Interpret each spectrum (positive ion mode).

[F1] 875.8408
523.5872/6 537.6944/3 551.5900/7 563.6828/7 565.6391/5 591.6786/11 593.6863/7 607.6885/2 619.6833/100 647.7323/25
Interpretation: Best ion formula, uncertain: C57H111O5+. This ion alone may not settle the call. Much of the strong signal is not assigned to this ion. Retention time: 73.5 min.

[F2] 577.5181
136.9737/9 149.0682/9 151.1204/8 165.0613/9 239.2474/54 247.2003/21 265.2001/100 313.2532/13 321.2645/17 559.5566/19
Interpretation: Best ion formula, uncertain: C37H69O4+. This scan alone may not settle the call. Much of the strong signal is not assigned to this ion. Retention time: 73.6 min.

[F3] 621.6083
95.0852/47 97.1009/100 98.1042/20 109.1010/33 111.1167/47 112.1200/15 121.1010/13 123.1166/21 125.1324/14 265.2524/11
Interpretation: Fragments with one fitting formula: 125.1324 C9H17+, 123.1166 C9H15+, 121.1010 C9H13+, 111.1167 C8H15+, 109.1010 C8H13+, 97.1009 C7H13+, 95.0852 C7H11+. Tentative formulas, best first: C43H77N2+ (score 0.10, explains 73%). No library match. Retention time: 73.6 min.

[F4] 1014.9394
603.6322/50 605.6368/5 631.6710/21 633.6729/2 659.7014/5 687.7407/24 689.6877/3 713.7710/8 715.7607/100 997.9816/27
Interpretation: Composition C65H124NO6+; not identified further. This scan alone may not settle the call. Retention time: 73.6 min.

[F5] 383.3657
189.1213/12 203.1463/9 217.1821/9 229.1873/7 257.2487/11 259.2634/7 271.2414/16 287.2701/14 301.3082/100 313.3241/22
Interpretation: Best ion formula, uncertain: C28H47+. This scan alone may not settle the call. Much of the strong signal is not assigned to this ion. Retention time: 73.6 min.

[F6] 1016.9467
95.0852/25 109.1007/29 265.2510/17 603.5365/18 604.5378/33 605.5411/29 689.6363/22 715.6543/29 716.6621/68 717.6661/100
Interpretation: Best ion formula, uncertain: C65H124NO6+. The selected precursor is its M+2 isotope peak. Retention time: 73.7 min.

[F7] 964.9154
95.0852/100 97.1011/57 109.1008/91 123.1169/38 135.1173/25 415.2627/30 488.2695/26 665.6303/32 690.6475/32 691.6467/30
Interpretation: Fragments with one fitting formula: 135.1173 C10H15+, 123.1169 C9H15+, 109.1008 C8H13+, 97.1011 C7H13+, 95.0852 C7H11+. Formula: undetermined. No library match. Retention time: 73.8 min.

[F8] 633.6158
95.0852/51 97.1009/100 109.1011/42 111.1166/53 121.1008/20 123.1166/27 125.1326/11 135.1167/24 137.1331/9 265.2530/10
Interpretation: Tentative formulas, best first: C42H81O3+ (score 0.83, explains 78%). Top candidate: [M+H]+ of C42H80O3. Assuming C42H81O3+: main product ions: 111.1166 C8H15+, 97.1009 C7H13+, 95.0852 C7H11+. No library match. Retention time: 73.9 min.

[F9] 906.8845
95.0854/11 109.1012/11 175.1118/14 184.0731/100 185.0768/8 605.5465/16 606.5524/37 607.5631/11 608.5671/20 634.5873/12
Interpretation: Fragments with one fitting formula: 109.1012 C8H13+, 95.0854 C7H11+. Formula: undetermined. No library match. Retention time: 73.9 min.

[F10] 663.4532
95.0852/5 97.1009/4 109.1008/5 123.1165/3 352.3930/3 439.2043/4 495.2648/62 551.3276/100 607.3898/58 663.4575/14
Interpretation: Precursor loses C4H8 to 607.3898. Assigned ions: 607.3898 C38H56O4P+, 551.3276 C34H48O4P+, 495.2648 C30H40O4P+. [M+H]+ of C42H63O4P; best candidate, uncertain: Tris(2,4-di-tert-butylphenyl)phosphate, CC(C)(C)c1ccc(OP(=O)(Oc2ccc(C(C)(C)C)cc2C(C)(C)C)Oc2ccc(C(C)(C)C)cc2C(C)(C)C)c(C(C)(C)C)c1. Likely class: Organic phosphoric acids and derivatives. Retention time: 74.0 min.
Chance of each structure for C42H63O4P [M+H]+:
- Tris(2,4-di-tert-butylphenyl)phosphate, CC(C)(C)c1ccc(OP(=O)(Oc2ccc(C(C)(C)C)cc2C(C)(C)C)Oc2ccc(C(C)(C)C)cc2C(C)(C)C)c(C(C)(C)C)c1: 53%
- tris(3,5-ditert-butylphenyl) phosphate, CC(C)(C)c1cc(OP(=O)(Oc2cc(C(C)(C)C)cc(C(C)(C)C)c2)Oc2cc(C(C)(C)C)cc(C(C)(C)C)c2)cc(C(C)(C)C)c1: 4%
- other: 43%

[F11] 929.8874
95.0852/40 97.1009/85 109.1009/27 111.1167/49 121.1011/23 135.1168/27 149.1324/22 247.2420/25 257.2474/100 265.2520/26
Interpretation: Fragments: 257.2474 C16H33O2+, 97.1009 C7H13+. Ion C61H117O5+, likely [M+H]+ of C61H116O5; structure open. Retention time: 74.1 min.

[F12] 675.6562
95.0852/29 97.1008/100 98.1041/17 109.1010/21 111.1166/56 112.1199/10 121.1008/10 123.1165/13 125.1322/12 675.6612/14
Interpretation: Fragments with one fitting formula: 125.1322 C9H17+, 123.1165 C9H15+, 121.1008 C9H13+, 111.1166 C8H15+, 109.1010 C8H13+, 97.1008 C7H13+, 95.0852 C7H11+. Formula: undetermined. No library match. Retention time: 74.1 min.

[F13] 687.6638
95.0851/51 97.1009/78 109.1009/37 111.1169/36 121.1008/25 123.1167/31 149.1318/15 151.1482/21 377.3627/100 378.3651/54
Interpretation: Fragments with one fitting formula: 151.1482 C11H19+, 149.1318 C11H17+, 123.1167 C9H15+, 121.1008 C9H13+, 111.1169 C8H15+, 109.1009 C8H13+, 97.1009 C7H13+, 95.0851 C7H11+. Formula: undetermined. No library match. Retention time: 74.4 min.

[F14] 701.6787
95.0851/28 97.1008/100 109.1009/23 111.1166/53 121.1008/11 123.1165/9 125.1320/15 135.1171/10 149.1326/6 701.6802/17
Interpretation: Tentative formulas, best first: C47H89O3+ (score 0.87, explains 77%). Top candidate: [M+H]+ of C47H88O3. Assuming C47H89O3+: fragments: 125.1320 C9H17+, 121.1008 C9H13+, 111.1166 C8H15+, 109.1009 C8H13+, 97.1008 C7H13+, 95.0851 C7H11+. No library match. Retention time: 74.6 min.

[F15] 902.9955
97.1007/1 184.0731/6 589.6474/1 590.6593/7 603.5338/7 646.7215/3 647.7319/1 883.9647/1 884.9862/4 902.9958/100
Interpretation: Precursor loses H2O to 884.9862. Fragments with one fitting formula: 97.1007 C7H13+. Formula: undetermined. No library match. Retention time: 74.7 min.

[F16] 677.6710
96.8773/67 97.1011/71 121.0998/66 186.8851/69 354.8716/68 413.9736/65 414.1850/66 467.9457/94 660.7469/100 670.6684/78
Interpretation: Reads as inorganic or metal-containing ion. Retention time: 74.8 min.

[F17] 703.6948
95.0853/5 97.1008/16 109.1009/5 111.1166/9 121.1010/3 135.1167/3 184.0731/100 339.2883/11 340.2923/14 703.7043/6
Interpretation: Fragments with one fitting formula: 111.1166 C8H15+, 109.1009 C8H13+, 97.1008 C7H13+, 95.0853 C7H11+. Formula: undetermined. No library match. Retention time: 75.2 min.

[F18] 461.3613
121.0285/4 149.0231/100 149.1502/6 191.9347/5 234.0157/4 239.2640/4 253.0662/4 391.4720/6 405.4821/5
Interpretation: Main product ions: 149.0231 C8H5O3+, 121.0285 C7H5O2+. Best ion formula, uncertain: C29H49O4+. Likely class: Benzene and substituted derivatives. Retention time: 75.2 min.
Chance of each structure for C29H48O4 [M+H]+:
- 1-O-decyl 2-O-undecyl benzene-1,2-dicarboxylate, CCCCCCCCCCCOC(=O)c1ccccc1C(=O)OCCCCCCCCCC: 18%
- 1-O-decyl 2-O-(9-methyldecyl) benzene-1,2-dicarboxylate, CCCCCCCCCCOC(=O)c1ccccc1C(=O)OCCCCCCCCC(C)C: 7%
- CCCCCCCCCCCCCCCOC(=O)c1ccccc1C(=O)OC(CC)C(C)C: 4%
- 2-O-(8-methylnonyl) 1-O-undecyl benzene-1,2-dicarboxylate, CCCCCCCCCCCOC(=O)c1ccccc1C(=O)OCCCCCCCC(C)C: 4%
- 1-O-dodecyl 2-O-(7-methyloctyl) benzene-1,2-dicarboxylate, CCCCCCCCCCCCOC(=O)c1ccccc1C(=O)OCCCCCCC(C)C: 4%
- other: 63%

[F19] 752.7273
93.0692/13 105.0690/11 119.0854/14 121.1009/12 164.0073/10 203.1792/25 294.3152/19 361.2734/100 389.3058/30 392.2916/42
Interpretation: Best ion formula, uncertain: C51H94NO2+. This scan alone may not settle the call. Retention time: 75.6 min.

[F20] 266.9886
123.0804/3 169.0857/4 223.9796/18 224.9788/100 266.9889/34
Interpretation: Reads as inorganic or metal-containing ion. Retention time: 75.7 min.

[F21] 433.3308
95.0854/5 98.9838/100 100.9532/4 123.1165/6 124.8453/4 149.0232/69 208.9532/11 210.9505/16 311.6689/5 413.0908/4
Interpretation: Peaks explained: 149.0232 C8H5O3+, 123.1165 C9H15+, 95.0854 C7H11+. Best ion formula, uncertain: C27H45O4+. Retention time: 75.8 min.

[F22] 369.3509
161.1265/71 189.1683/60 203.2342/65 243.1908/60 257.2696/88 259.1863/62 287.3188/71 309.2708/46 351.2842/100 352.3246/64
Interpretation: Composition C27H45+; not identified further. This scan alone may not settle the call. Much of the strong signal is not assigned to this ion. Retention time: 75.9 min.

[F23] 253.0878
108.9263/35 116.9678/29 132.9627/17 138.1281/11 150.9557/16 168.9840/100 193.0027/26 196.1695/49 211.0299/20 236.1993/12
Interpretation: Formula: undetermined. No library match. Retention time: 76.0 min.

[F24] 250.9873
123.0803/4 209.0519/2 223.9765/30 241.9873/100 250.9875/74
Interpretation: Reads as inorganic or metal-containing ion. Retention time: 76.0 min.

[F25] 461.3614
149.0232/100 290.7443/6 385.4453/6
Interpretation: Ion C29H49O4+, likely [M+H]+ of C29H48O4; structure open. Likely class: Benzene and substituted derivatives. Retention time: 76.2 min.
Chance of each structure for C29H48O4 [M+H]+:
- 1-O-decyl 2-O-undecyl benzene-1,2-dicarboxylate, CCCCCCCCCCCOC(=O)c1ccccc1C(=O)OCCCCCCCCCC: 35%
- 1-O-decyl 2-O-(9-methyldecyl) benzene-1,2-dicarboxylate, CCCCCCCCCCOC(=O)c1ccccc1C(=O)OCCCCCCCCC(C)C: 5%
- CCCCCCCCCCCCCCOC(=O)c1ccccc1C(=O)OC(C)CCC(C)C: 4%
- 2-O-(8-methylnonyl) 1-O-undecyl benzene-1,2-dicarboxylate, CCCCCCCCCCCOC(=O)c1ccccc1C(=O)OCCCCCCCC(C)C: 3%
- other: 53%

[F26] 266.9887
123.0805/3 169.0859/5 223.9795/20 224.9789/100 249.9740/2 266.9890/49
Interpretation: Reads as inorganic or metal-containing ion. Retention time: 76.6 min.

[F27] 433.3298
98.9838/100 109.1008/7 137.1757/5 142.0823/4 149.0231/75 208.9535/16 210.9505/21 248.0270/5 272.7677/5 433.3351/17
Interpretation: Best ion formula, uncertain: C27H45O4+. Retention time: 76.8 min.

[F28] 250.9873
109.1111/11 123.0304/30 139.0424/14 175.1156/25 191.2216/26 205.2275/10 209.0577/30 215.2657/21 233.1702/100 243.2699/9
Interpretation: Reads as inorganic or metal-containing ion. This scan alone may not settle the call. Retention time: 77.0 min.

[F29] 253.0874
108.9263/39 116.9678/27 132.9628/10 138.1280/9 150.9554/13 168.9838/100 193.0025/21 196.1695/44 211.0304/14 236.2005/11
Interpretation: Formula: undetermined. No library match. Retention time: 77.0 min.

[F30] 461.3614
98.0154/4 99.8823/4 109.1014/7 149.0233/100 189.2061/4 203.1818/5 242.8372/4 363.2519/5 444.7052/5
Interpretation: Main product ions: 149.0233 C8H5O3+, 109.1014 C8H13+. Best ion formula, uncertain: C29H49O4+. Likely class: Benzene and substituted derivatives. Retention time: 77.2 min.
Chance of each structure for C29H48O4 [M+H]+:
- 1-O-decyl 2-O-undecyl benzene-1,2-dicarboxylate, CCCCCCCCCCCOC(=O)c1ccccc1C(=O)OCCCCCCCCCC: 17%
- 2-O-heptan-4-yl 1-O-tetradecyl benzene-1,2-dicarboxylate, CCCCCCCCCCCCCCOC(=O)c1ccccc1C(=O)OC(CCC)CCC: 8%
- 1-O-decyl 2-O-(9-methyldecyl) benzene-1,2-dicarboxylate, CCCCCCCCCCOC(=O)c1ccccc1C(=O)OCCCCCCCCC(C)C: 7%
- 2-O-heptan-3-yl 1-O-tetradecyl benzene-1,2-dicarboxylate, CCCCCCCCCCCCCCOC(=O)c1ccccc1C(=O)OC(CC)CCCC: 5%
- CCCCCCCCCCCCCCOC(=O)c1ccccc1C(=O)OC(C(C)C)C(C)C: 5%
- other: 58%

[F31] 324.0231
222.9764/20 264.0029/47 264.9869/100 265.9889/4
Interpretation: Precursor loses C2H4O2 to 264.0029. Tentative formulas, best first: C11H12NNaO7P+ (score 0.12, explains 84%); C6H16NO10P2+ (score 0.09, explains 84%). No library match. Retention time: 77.4 min.

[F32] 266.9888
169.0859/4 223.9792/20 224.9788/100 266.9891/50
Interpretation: Reads as inorganic or metal-containing ion. Retention time: 77.6 min.

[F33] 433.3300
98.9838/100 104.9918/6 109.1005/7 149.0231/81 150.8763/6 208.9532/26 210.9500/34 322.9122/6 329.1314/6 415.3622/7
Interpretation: Best ion formula, uncertain: C27H45O4+. This scan alone may not settle the call. Retention time: 77.8 min.

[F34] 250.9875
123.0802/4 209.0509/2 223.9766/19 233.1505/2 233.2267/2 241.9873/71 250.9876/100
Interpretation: Reads as inorganic or metal-containing ion. Retention time: 78.0 min.

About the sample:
Species: Homo sapiens
Instrument: LTQ Orbitrap Velos
Method: lipidomics, positive mode
Material: Calu-3 2B4 cells
Time: 18 hours
Treatment: mock infection
Project: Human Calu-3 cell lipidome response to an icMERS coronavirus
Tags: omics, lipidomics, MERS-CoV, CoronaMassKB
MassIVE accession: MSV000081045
